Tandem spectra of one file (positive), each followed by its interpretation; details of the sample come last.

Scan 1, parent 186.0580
strong (>30%): 186.0580 [C8H12NO2S+ (precursor)]
medium (5-30%): 106.0654 [C7H8N+ (CH4O2S lost)]
weak (<5%): 84.9603 168.0473 [C8H10NOS+ (H2O lost)] 93.0577 [C6H7N+•] 88.0221 [C3H6NS+ (C5H6O2 lost)] 130.1586 124.9997
Assignment: Tentative composition C8H12NO2S+. Estimated probability 0.62. tR 755 s.

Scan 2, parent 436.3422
strong (>30%): 149.0233 [C8H5O3+]
medium (5-30%): 71.0862 [C5H11+] 167.0332 57.0706 [C4H9+] 150.0269
weak (<5%): 92.0238 376.2620 73.0294 391.3410 279.1567 113.1327 89.0602
Assignment: C26H46NO4+; most likely C26H42O4 as [M+NH4]+. No structure assigned. Estimated probability 0.91. tR 755 s.
Candidates for C26H42O4 [M+NH4]+, with the chance of each: Dinonyl phthalate, CCCCCCCCCOC(=O)c1ccccc1C(=O)OCCCCCCCCC 11%; Octyl decyl phthalate, CCCCCCCCCCOC(=O)c1ccccc1C(=O)OCCCCCCCC 5%; 1-O-heptyl 2-O-undecyl benzene-1,2-dicarboxylate, CCCCCCCCCCCOC(=O)c1ccccc1C(=O)OCCCCCCC 4%; bis(2-ethylheptyl) benzene-1,2-dicarboxylate, CCCCCC(CC)COC(=O)c1ccccc1C(=O)OCC(CC)CCCCC 3%; not listed 77%

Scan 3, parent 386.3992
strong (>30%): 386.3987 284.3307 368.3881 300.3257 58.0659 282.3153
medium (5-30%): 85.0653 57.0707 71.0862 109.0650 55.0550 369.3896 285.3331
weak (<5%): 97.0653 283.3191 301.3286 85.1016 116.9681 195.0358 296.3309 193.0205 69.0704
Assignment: Ion formula C24H52NO2+; adduct and structure open. tR 755 s.

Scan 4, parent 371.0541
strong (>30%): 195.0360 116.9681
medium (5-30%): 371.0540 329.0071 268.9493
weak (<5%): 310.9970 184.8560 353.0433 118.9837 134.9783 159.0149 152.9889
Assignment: Likely metal adduct ion. Estimated probability 0.78. tR 756 s.

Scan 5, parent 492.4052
strong (>30%): 85.1017 [C6H13+] 71.0863 [C5H11+] 149.0232 [C8H5O3+] 57.0707 [C4H9+] 100.1124 92.0218
medium (5-30%): 141.1634 [C10H21+] 168.1382 [C10H18NO+] 99.1173 [C7H15+] 101.1157 167.0335 [C8H7O4+] 60.0816 354.0609 461.5215 379.6513 311.1484 83.0861 [C6H11+] 59.0611
Assignment: Tentative composition C30H54NO4+. Estimated probability 0.82. tR 756 s.

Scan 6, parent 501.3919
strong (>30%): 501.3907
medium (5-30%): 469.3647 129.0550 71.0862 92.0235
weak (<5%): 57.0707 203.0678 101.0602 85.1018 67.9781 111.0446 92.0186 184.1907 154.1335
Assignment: Low-mass fragments fit 129.0550 C6H9O3+, 111.0446 C6H7O2+, 101.0602 C5H9O2+, 85.1018 C6H13+, 71.0862 C5H11+. No confident formula. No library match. tR 757 s.

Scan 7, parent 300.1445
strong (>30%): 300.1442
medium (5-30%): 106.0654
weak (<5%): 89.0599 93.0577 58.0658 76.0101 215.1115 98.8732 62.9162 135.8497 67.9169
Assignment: Low-mass fragments fit 106.0654 C7H8N+, 89.0599 C4H9O2+. Candidate ion formulas, none certain: C14H22NO6+ (50% of fragment height). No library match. tR 757 s.

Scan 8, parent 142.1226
strong (>30%): 84.0814 [C5H10N+ (C3H6O lost)] 142.1226 [C8H16NO+ (precursor)] 58.0659 [C3H8N+ (C5H8O lost)]
medium (5-30%): 72.0452 [C3H6NO+ (C5H10 lost)] 83.0860 [C6H11+ (C2H5NO lost)] 71.0610
weak (<5%): 60.0451 [C2H6NO+ (C6H10 lost)] 83.0497 [C5H7O+ (C3H9N lost)] 100.1125
Assignment: C8H16NO+; most likely C8H15NO as [M+H]+. No structure assigned. Estimated probability 0.72. tR 758 s.

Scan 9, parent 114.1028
strong (>30%): 71.0611 [C3H7N2+ (C2H5N lost)] 114.1027 [C5H12N3+ (precursor)]
medium (5-30%): 96.0812 88.9371 72.0814 [C4H10N+ (CH2N2 lost)] 55.0187 58.0660 [C3H8N+ (C2H4N2 lost)] 72.0450
weak (<5%): 70.0657 56.0502 79.0547
Assignment: C5H12N3+; most likely C5H11N3 as [M+H]+. No structure assigned. Estimated probability 0.73. tR 758 s.

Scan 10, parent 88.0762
strong (>30%): 88.0762 [C4H10NO+ (precursor)]
medium (5-30%): 70.0658 [C4H8N+ (H2O lost)] 72.0451 [C3H6NO+ (CH4 lost)]
weak (<5%): 72.9988 72.0815
Assignment: C4H10NO+; most likely C4H9NO as [M+H]+. No structure assigned. Estimated probability 0.83. tR 759 s.

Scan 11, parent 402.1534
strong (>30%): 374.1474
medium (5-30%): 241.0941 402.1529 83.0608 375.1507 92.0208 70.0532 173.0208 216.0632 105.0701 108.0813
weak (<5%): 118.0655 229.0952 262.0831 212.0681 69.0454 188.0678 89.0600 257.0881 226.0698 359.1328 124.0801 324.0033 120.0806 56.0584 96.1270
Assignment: Low-mass fragments fit 108.0813 C7H10N+, 105.0701 C8H9+, 83.0608 C4H7N2+. No confident formula. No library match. tR 759 s.

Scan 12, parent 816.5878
strong (>30%): 184.0732
medium (5-30%): 86.0970 [C5H12N+] 816.5779 124.9998
weak (<5%): 146.9816 [C2H5NaO4P+] 601.5154 60.0816 [C3H10N+] 185.0767
Assignment: Tentative composition C46H84NNaO7P+. Likely class: Glycerophospholipids. Estimated probability 0.57. tR 761 s.

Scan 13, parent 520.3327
strong (>30%): 89.0602 [C4H9O2+ (*CCOCCO)] 133.0859 [C6H13O3+ (*CCOCCOCCO)] 264.2679 503.3062 [C22H47O12+ (NH3 lost)]
medium (5-30%): 184.0735 [C9H12O4+•] 520.3306 [C22H50NO12+ (precursor)] 60.0815 177.1121 [C8H17O4+ (*CCOCCOCCOCCO)] 147.0800 [C10H11O+] 258.8430
weak (<5%): 403.2028 81.0704 [C6H9+] 59.0611 112.9789 93.1286 429.6756 74.0180 50.0753
Assignment: Likely undecaethylene glycol, OCCOCCOCCOCCOCCOCCOCCOCCOCCOCCOCCO (C22H46O12, [M+NH4]+). Likely class: Organooxygen compounds. Estimated probability 0.80. tR 762 s.
Candidates for C22H46O12 [M+NH4]+, with the chance of each: undecaethylene glycol, OCCOCCOCCOCCOCCOCCOCCOCCOCCOCCOCCO 80%; not listed 20%

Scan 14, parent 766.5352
strong (>30%): 184.0733 146.9816 [C2H5NaO4P+] 766.5372 [C41H78NNaO8P+ (precursor)] 86.0970 [C5H12N+]
medium (5-30%): 583.4686 707.4634 [C38H69NaO8P+ (C3H9N lost)] 125.0001 95.0858 [C7H11+] 81.0704 [C6H9+] 561.4871 [C34H66NaO4+] 67.0549 [C5H7+] 71.0737
weak (<5%): 109.1015 [C8H13+] 57.0706 71.0861
Assignment: Tentative composition C41H78NNaO8P+. Estimated probability 0.77. tR 764 s.

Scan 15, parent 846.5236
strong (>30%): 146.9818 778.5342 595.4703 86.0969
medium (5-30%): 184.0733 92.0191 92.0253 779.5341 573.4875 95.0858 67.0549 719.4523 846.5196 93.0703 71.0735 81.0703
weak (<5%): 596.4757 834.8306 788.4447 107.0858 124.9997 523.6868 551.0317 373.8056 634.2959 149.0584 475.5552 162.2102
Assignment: Low-mass fragments fit 95.0858 C7H11+, 93.0703 C7H9+, 86.0969 C5H12N+, 81.0703 C6H9+, 67.0549 C5H7+. No confident formula. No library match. tR 764 s.

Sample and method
Sample origin: Homo sapiens
MS platform: Q-Exactive MS
Study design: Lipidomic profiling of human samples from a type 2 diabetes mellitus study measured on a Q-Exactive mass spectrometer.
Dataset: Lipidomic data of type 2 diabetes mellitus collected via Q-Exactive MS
